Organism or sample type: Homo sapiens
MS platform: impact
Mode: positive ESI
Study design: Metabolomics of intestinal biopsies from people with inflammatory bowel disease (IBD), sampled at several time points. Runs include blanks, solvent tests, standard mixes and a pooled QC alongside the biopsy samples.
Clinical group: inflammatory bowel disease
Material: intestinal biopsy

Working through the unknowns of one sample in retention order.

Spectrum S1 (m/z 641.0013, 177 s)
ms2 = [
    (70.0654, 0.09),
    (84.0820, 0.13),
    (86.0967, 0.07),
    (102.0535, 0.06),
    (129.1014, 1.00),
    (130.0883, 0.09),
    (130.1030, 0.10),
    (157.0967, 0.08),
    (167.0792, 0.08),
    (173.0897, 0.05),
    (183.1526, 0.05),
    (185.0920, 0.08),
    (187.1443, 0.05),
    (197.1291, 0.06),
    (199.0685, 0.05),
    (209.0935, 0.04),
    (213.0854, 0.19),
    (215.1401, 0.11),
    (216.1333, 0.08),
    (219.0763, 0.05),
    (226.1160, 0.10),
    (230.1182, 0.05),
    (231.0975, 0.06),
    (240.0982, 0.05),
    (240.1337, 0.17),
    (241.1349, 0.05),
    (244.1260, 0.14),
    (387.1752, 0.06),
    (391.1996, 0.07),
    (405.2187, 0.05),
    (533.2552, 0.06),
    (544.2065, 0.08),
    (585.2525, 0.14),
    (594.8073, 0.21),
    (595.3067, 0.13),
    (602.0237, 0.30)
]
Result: By mass alone: 86.0967 C5H12N+, 70.0654 C4H8N+. Formula: undetermined. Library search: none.

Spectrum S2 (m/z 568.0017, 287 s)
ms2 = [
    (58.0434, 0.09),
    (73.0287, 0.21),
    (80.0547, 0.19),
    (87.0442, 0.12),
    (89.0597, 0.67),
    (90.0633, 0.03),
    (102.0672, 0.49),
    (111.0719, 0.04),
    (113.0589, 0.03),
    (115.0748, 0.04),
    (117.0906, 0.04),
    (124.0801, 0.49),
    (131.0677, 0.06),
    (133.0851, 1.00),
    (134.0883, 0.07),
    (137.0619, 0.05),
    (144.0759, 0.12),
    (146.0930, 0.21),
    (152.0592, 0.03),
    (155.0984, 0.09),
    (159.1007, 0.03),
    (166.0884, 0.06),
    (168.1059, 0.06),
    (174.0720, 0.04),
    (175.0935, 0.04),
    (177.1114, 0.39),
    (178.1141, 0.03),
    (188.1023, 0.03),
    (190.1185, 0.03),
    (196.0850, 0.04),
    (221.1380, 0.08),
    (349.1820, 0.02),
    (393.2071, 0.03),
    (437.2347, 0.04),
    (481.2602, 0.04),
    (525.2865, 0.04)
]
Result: By mass alone: 89.0597 C4H9O2+, 87.0442 C4H7O2+, 73.0287 C3H5O2+. Formula: undetermined. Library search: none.

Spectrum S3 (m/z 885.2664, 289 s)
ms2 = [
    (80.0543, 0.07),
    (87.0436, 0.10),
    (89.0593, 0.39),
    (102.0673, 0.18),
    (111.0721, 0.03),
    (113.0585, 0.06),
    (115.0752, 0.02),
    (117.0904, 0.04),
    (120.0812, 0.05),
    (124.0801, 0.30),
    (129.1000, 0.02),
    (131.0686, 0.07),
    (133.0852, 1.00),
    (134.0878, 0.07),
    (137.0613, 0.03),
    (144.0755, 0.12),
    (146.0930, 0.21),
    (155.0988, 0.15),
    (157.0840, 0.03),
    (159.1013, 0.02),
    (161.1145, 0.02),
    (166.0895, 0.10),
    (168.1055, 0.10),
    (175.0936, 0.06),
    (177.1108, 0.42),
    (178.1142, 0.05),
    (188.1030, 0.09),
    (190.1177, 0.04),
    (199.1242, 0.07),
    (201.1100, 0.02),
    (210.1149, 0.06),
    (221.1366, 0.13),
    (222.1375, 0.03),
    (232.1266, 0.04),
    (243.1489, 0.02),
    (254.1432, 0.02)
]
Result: By mass alone: 89.0593 C4H9O2+, 87.0436 C4H7O2+. Formula: undetermined. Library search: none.

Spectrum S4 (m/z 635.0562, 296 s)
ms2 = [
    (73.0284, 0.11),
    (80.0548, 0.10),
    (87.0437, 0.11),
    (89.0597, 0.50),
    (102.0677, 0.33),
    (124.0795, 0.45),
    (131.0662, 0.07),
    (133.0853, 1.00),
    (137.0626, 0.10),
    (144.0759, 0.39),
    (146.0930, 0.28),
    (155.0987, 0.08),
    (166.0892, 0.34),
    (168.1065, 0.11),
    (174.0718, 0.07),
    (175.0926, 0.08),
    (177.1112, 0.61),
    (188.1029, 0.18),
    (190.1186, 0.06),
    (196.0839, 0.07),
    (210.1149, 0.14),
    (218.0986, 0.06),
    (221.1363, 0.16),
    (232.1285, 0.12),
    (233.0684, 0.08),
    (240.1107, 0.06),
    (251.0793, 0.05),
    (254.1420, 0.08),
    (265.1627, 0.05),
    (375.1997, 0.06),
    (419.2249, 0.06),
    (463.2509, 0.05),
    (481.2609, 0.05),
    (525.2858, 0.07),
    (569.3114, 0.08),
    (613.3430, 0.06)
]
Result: By mass alone: 89.0597 C4H9O2+, 87.0437 C4H7O2+, 73.0284 C3H5O2+. Formula: undetermined. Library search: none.

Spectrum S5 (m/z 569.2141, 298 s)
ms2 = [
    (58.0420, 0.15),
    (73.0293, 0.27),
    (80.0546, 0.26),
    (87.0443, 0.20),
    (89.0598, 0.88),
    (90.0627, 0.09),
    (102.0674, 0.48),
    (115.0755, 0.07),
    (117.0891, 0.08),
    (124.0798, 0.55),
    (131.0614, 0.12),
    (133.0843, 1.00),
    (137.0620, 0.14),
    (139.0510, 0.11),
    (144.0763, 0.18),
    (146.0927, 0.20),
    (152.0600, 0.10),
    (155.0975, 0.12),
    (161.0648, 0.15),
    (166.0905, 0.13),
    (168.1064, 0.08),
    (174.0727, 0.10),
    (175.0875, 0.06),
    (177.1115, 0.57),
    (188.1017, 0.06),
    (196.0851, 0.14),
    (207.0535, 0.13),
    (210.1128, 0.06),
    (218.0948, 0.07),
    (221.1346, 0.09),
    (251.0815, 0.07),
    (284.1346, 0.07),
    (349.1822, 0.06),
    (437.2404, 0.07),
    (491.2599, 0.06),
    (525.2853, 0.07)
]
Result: By mass alone: 115.0755 C6H11O2+, 89.0598 C4H9O2+, 87.0443 C4H7O2+. Formula: undetermined. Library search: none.

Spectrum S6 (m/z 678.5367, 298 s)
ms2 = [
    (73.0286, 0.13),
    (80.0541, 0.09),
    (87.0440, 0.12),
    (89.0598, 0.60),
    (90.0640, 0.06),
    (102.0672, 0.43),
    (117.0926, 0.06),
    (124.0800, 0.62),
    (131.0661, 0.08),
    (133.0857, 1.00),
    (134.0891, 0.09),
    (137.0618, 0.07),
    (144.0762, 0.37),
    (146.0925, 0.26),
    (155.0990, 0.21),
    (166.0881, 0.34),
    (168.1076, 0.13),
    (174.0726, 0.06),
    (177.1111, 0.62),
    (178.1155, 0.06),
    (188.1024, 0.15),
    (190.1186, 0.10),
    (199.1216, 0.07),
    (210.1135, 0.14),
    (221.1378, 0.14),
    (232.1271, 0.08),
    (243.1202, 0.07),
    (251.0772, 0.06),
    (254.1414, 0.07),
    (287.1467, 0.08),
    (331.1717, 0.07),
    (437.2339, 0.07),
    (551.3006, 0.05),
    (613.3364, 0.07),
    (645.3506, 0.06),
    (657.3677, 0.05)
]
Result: By mass alone: 133.0857 C6H13O3+, 89.0598 C4H9O2+, 87.0440 C4H7O2+, 73.0286 C3H5O2+. Formula: undetermined. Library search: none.

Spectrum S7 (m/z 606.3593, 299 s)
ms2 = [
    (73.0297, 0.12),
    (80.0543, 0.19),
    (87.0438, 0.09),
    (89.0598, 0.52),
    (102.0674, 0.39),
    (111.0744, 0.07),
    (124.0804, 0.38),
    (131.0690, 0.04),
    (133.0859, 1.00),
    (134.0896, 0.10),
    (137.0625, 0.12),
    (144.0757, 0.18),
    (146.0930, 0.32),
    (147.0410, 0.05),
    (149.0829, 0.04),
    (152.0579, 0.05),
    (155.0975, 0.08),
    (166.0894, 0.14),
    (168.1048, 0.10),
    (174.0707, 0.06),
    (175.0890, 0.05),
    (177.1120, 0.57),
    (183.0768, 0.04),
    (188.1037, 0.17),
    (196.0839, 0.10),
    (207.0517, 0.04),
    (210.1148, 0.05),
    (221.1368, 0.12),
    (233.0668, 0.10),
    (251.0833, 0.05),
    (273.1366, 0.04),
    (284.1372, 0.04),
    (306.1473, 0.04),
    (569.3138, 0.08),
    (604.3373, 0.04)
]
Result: By mass alone: 133.0859 C6H13O3+, 89.0598 C4H9O2+, 87.0438 C4H7O2+. Formula: undetermined. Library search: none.

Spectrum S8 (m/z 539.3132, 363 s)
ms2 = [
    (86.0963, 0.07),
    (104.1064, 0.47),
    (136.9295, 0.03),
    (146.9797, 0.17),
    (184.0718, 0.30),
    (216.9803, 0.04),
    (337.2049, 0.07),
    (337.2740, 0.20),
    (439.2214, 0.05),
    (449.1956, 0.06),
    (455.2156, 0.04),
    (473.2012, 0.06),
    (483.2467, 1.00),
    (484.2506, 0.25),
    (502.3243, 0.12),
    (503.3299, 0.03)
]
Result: By mass alone: 104.1064 C5H14NO+, 86.0963 C5H12N+. Formula: undetermined. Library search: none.
